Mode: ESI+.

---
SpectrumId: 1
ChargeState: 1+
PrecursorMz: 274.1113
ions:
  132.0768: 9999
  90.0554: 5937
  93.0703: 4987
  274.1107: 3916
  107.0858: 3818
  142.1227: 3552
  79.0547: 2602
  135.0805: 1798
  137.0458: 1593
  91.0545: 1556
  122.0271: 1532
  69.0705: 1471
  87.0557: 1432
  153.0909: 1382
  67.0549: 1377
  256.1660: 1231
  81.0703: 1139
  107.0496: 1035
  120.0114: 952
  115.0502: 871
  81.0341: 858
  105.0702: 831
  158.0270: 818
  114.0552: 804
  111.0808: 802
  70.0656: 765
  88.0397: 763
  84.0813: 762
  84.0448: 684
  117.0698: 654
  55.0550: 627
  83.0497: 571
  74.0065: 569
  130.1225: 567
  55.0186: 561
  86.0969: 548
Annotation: By mass alone: 117.0698 C9H9+, 115.0502 C4H7N2O2+, 114.0552 C5H8NO2+, 111.0808 C7H11O+, 107.0858 C8H11+, 107.0496 C7H7O+, 105.0702 C8H9+, 93.0703 C7H9+, 91.0545 C7H7+, 90.0554 C3H8NO2+, 88.0397 C3H6NO2+, 87.0557 C3H7N2O+, 86.0969 C5H12N+, 84.0813 C5H10N+, 84.0448 C4H6NO+, 83.0497 C5H7O+, 81.0703 C6H9+, 81.0341 C5H5O+, 79.0547 C6H7+, 70.0656 C4H8N+, 69.0705 C5H9+, 67.0549 C5H7+, 55.0550 C4H7+, 55.0186 C3H3O+. Often a marker: 91.0545 (benzyl or tropylium); isomers are possible. Eluted at 2.2 min.

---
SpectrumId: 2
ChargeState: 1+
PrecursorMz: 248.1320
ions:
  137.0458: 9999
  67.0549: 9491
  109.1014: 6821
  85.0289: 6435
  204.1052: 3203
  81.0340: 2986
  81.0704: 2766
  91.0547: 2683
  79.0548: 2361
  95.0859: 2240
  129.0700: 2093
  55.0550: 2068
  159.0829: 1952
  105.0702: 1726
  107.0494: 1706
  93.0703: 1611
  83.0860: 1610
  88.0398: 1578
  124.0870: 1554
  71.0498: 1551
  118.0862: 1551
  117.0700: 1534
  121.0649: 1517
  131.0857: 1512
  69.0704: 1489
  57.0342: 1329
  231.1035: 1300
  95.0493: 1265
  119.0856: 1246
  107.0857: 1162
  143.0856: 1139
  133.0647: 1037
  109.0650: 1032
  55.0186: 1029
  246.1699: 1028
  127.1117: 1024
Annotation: Best ion formula, uncertain: C11H22NO3S+. This scan alone may not settle the call. (p = 0.51). Eluted at 2.2 min.
Peaks: 55.0186 C3H3O+ (C8H19NO2S lost) | 55.0550 C4H7+ (C7H15NO3S lost) | 57.0342 C3H5O+ (C8H17NO2S lost) | 67.0549 C5H7+ (C6H15NO3S lost) | 69.0704 C5H9+ (C6H13NO3S lost) | 71.0498 C4H7O+ (C7H15NO2S lost) | 79.0548 C6H7+ (C5H15NO3S lost) | 81.0340 C5H5O+ (C6H17NO2S lost) | 81.0704 C6H9+ (C5H13NO3S lost) | 83.0860 C6H11+ (C5H11NO3S lost) | 85.0289 C4H5O2+ (C7H17NOS lost) | 88.0398 C3H6NO2+ (C8H16OS lost) | 91.0547 C7H7+ (C4H15NO3S lost) | 93.0703 C7H9+ (C4H13NO3S lost) | 95.0493 C6H7O+ (C5H15NO2S lost) | 95.0859 C7H11+ (C4H11NO3S lost) | 105.0702 C8H9+ (C3H13NO3S lost) | 107.0494 C7H7O+ (C4H15NO2S lost) | 107.0857 C8H11+ (C3H11NO3S lost) | 109.0650 C7H9O+ (C4H13NO2S lost) | 109.1014 C8H13+ (C3H9NO3S lost) | 117.0700 C9H9+ (C2H13NO3S lost) | 118.0862 C5H12NO2+ (C6H10OS lost) | 119.0856 C9H11+ (C2H11NO3S lost) | 121.0649 C8H9O+ (C3H13NO2S lost) | 127.1117 C8H15O+ (C3H7NO2S lost) | 129.0700 C10H9+ (CH13NO3S lost) | 131.0857 C10H11+ (CH11NO3S lost) | 133.0647 C9H9O+ (C2H13NO2S lost) | 143.0856 C11H11+ (H11NO3S lost) | 204.1052 C9H18NO2S+ (C2H4O lost)

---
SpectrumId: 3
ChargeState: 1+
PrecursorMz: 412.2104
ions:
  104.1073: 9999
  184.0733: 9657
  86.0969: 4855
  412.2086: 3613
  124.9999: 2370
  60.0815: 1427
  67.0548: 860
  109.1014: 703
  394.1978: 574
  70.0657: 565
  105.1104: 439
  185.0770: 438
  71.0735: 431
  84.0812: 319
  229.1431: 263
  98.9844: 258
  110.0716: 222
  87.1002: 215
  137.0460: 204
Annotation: Tentatively the lipid LPC 9:1;O (C17H34NO8P, [M+H]+). (p = 0.76). Eluted at 2.2 min.
Peaks: 60.0815 C3H10N+ | 67.0548 C5H7+ | 70.0657 C4H8N+ | 86.0969 C5H12N+ | 104.1073 C5H14NO+ | 109.1014 C8H13+ | 124.9999 C2H6O4P+ | 412.2086 precursor

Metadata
Organism or sample type: Mus musculus
MS platform: Q Exactive
Sample: extract: methanol-water (1:1); latitude and longitude as deposited: 35.19 N, 97.44 W; material: heart slices; treatment: carnitine; method: C8 column, positive mode, Q Exactive
Dataset: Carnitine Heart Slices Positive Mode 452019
